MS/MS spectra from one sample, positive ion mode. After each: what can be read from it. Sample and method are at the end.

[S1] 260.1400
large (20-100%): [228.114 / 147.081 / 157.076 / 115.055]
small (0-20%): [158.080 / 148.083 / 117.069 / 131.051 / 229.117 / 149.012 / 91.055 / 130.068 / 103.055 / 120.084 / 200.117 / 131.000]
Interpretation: Neutral losses: CH4O to 228.114. Fragments: 228.114 C13H14N3O+, 157.076 C10H9N2+, 147.081 C10H11O+. Ion C14H18N3O2+, likely [M+H]+ of C14H17N3O2; structure open. Estimated probability 0.73. Eluted at 173 s.

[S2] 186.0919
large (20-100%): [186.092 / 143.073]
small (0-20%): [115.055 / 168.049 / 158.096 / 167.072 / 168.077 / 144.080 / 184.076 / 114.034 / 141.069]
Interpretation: Ion C12H12NO+, likely [M+H]+ of C12H11NO; structure open. Eluted at 159 s.

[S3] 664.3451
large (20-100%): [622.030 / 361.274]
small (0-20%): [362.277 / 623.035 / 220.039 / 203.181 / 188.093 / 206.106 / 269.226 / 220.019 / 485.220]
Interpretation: Peaks explained: 361.274 C23H37O3+, 220.039 C7H11NO5P+, 188.093 C8H14NO4+. Ion formula C31H55NO12P+; adduct and structure open. Some main peaks are unassigned, so the spectrum may be mixed. Eluted at 395 s.

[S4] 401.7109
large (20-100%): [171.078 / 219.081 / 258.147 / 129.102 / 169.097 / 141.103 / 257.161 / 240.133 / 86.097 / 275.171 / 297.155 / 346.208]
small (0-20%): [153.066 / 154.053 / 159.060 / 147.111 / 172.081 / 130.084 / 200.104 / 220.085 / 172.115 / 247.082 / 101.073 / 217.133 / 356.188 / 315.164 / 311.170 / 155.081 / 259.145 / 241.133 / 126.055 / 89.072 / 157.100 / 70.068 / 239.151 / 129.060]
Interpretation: Small ions: 126.055 C6H8NO2+, 86.097 C5H12N+. Eluted at 176 s.

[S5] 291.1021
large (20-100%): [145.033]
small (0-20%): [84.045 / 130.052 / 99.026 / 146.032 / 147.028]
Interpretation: Assigned ions: 147.028 C9H7S+, 145.033 C6H9O2S+, 99.026 C5H7S+, 84.045 C4H6NO+. [M+H]+ of C11H18N2O5S; best candidate, uncertain: CC=CSCC(NC(=O)CCC(N)C(=O)O)C(=O)O. Likely class: Carboxylic acids and derivatives. Estimated probability 0.61. Eluted at 58 s.
Structure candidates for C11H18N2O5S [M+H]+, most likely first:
  0.61 CC=CSCC(NC(=O)CCC(N)C(=O)O)C(=O)O
  0.39 other

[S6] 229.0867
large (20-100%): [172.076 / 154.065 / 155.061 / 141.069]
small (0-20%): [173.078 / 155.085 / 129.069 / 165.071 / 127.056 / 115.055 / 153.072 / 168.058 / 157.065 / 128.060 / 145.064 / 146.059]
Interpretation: Ion formula C14H13O3+; adduct and structure open. A better scan would help confirm this. Some main peaks are unassigned, so the spectrum may be mixed. Eluted at 335 s.

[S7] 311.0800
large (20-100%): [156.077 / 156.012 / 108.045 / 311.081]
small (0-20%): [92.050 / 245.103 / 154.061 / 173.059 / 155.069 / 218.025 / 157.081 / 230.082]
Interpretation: Assigned ions: 156.077 C6H10N3O2+, 156.012 C6H6NO2S+, 108.045 C6H6NO+. [M+H]+ of C12H14N4O4S, probably Sulfadimethoxine, COc1cc(NS(=O)(=O)c2ccc(N)cc2)nc(OC)n1. Likely class: Benzene and substituted derivatives. Estimated probability 0.79. Eluted at 260 s.
Structure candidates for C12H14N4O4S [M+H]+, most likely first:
  0.79 Sulfadimethoxine, COc1cc(NS(=O)(=O)c2ccc(N)cc2)nc(OC)n1
  0.09 sulphamoprine, COc1cc(OC)nc(NS(=O)(=O)c2ccc(N)cc2)n1
  0.05 Sulfadoxine, COc1ncnc(NS(=O)(=O)c2ccc(N)cc2)c1OC
  0.07 other

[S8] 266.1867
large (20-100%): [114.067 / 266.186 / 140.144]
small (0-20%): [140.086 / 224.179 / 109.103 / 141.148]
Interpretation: Candidate ion formulas, none certain: C14H24N3O2+ (score 0.60, explains 60%). Top candidate: [M+H]+ of C14H23N3O2. If C14H24N3O2+: fragment formulas: 140.144 C9H18N+, 114.067 C4H8N3O+. Eluted at 310 s.

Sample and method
Source given for the study: food metagenome
Acquired on: maXis
Study design: Untargeted metabolomics of a plate of diverse complex foods from the Global FoodOmics project, extracted with ethanol. The runs cover many different foods with no controlled comparison, plus solvent blanks and a standard mix.
Preparation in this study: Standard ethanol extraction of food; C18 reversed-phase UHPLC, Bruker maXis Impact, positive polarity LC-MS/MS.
Extract: ethanol
Method: C18 RP-UHPLC, maXis Impact, positive LC-MS/MS
Material: Mexican_style_pork_stew_no_potatoes_tomato_based_sauce_mixture_cerdo_guisado_sin_papas
Study: GFOP - Food - Plate13 complex
